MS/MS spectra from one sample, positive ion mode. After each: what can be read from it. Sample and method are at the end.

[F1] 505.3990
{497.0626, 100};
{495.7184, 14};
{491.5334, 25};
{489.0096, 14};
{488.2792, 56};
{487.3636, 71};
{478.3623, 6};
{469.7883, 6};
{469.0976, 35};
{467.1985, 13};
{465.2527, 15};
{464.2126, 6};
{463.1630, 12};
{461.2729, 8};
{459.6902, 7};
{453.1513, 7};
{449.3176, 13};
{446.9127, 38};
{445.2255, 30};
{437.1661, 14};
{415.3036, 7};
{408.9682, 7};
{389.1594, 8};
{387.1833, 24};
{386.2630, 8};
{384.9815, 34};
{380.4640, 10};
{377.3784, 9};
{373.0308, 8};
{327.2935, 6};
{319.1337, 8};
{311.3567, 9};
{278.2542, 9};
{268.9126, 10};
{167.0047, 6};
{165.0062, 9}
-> Best ion formula, uncertain: C30H53N2O4+. This scan alone may not settle the call. Some main peaks are unassigned, so the spectrum may be mixed. Elutes at 21.2 min.

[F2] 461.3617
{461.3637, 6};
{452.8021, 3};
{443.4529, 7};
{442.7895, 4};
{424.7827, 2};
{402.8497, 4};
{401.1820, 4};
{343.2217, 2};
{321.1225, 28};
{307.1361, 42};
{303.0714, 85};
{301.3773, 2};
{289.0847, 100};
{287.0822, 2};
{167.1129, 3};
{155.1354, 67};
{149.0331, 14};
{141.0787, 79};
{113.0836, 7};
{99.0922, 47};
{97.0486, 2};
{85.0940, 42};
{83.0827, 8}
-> Ion formula C29H49O4+; adduct and structure open. This scan alone may not settle the call. Some main peaks are unassigned, so the spectrum may be mixed. Elutes at 21.4 min.

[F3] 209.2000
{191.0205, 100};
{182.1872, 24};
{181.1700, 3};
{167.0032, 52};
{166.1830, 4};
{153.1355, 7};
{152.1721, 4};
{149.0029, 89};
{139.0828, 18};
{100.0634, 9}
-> Best ion formula, uncertain: C13H25N2+. This scan alone may not settle the call. Some main peaks are unassigned, so the spectrum may be mixed. Elutes at 21.6 min.

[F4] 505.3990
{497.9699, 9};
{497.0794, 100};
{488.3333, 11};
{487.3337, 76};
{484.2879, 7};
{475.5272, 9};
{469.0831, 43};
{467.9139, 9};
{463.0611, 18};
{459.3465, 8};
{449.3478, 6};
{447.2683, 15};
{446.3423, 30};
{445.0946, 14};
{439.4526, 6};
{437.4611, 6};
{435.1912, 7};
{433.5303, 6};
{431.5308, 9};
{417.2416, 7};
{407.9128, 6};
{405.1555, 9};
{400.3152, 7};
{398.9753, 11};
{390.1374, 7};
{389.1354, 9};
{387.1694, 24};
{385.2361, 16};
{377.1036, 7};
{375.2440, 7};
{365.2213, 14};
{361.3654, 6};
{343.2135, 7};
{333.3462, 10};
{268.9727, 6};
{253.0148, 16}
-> Best ion formula, uncertain: C30H53N2O4+. This scan alone may not settle the call. Some main peaks are unassigned, so the spectrum may be mixed. Elutes at 21.7 min.

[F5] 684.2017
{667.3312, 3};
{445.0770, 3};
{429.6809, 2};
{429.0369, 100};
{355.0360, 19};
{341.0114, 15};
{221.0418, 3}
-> Likely siloxane background ion. This scan alone may not settle the call. Elutes at 21.8 min.

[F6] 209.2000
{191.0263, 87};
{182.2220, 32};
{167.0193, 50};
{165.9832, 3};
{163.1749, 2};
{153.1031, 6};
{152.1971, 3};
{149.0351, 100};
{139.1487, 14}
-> Best ion formula, uncertain: C13H25N2+. This scan alone may not settle the call. Some main peaks are unassigned, so the spectrum may be mixed. Elutes at 22.0 min.

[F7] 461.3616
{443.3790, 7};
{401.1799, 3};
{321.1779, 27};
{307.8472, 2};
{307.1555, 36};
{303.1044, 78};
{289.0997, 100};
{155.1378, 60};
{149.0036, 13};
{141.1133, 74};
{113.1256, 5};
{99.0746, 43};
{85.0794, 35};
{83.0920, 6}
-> Best ion formula, uncertain: C29H49O4+. This scan alone may not settle the call. Some main peaks are unassigned, so the spectrum may be mixed. Elutes at 22.0 min.

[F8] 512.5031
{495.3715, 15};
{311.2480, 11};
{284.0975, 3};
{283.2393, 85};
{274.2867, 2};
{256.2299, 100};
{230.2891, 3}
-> Ion formula C32H66NO3+; adduct and structure open. This scan alone may not settle the call. Elutes at 22.2 min.

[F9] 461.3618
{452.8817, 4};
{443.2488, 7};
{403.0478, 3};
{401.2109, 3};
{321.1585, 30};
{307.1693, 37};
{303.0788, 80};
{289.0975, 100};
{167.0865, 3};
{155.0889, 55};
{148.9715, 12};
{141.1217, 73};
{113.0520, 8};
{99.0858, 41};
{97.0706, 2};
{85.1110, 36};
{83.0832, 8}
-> Best ion formula, uncertain: C29H49O4+. This scan alone may not settle the call. Some main peaks are unassigned, so the spectrum may be mixed. Elutes at 22.4 min.

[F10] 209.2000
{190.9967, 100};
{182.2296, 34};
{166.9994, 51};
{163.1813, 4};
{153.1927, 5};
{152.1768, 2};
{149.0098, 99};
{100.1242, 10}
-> Best ion formula, uncertain: C13H25N2+. This scan alone may not settle the call. Some main peaks are unassigned, so the spectrum may be mixed. Elutes at 22.4 min.

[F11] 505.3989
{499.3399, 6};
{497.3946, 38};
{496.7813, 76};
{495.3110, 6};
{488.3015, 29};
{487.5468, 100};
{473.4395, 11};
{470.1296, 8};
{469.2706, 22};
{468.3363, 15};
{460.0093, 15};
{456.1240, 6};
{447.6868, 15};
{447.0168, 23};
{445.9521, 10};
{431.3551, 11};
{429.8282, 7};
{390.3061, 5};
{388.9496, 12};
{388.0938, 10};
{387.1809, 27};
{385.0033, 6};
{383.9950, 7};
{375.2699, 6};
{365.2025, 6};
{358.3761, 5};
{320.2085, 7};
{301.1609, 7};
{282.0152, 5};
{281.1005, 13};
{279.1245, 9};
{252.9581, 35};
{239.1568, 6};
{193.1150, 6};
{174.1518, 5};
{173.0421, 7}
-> Best ion formula, uncertain: C30H53N2O4+. This scan alone may not settle the call. Some main peaks are unassigned, so the spectrum may be mixed. Elutes at 22.7 min.

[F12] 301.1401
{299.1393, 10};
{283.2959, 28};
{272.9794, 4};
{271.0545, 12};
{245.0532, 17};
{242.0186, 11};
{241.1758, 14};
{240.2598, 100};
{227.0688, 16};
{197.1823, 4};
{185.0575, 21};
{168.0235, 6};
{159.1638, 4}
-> Ion formula C16H22NaO4+; adduct and structure open. Another ion of the same compound would help confirm this. Elutes at 22.8 min.

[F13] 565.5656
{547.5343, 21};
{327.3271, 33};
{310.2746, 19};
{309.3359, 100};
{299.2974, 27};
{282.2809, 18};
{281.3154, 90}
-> Ion formula C36H73N2O2+; adduct and structure open. This scan alone may not settle the call. Some main peaks are unassigned, so the spectrum may be mixed. Elutes at 22.9 min.

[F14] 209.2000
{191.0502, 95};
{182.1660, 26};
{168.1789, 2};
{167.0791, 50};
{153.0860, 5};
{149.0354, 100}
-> Best ion formula, uncertain: C13H25N2+. This scan alone may not settle the call. Some main peaks are unassigned, so the spectrum may be mixed. Elutes at 22.9 min.

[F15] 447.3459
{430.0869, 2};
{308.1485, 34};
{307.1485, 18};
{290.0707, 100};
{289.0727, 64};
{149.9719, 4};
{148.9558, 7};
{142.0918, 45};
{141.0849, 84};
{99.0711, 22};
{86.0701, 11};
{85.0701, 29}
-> Best ion formula, uncertain: C28H47O4+. This scan alone may not settle the call. Some main peaks are unassigned, so the spectrum may be mixed. Elutes at 23.1 min.

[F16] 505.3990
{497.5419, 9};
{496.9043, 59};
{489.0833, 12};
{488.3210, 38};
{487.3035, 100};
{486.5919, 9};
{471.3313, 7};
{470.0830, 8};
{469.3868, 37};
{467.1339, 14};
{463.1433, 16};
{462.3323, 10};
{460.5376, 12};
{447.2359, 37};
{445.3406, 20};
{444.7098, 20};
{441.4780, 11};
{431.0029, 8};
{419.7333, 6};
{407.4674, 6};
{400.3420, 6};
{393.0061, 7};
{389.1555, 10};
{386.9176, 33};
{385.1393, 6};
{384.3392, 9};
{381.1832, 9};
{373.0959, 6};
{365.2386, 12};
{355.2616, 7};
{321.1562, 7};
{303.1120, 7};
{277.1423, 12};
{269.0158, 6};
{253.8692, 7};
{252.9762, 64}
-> Best ion formula, uncertain: C30H53N2O4+. This scan alone may not settle the call. Some main peaks are unassigned, so the spectrum may be mixed. Elutes at 23.7 min.

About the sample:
MS platform: LTQ Velos ETD
Run type: blank
Method: LC-MS/MS lipidomics, positive mode
Title: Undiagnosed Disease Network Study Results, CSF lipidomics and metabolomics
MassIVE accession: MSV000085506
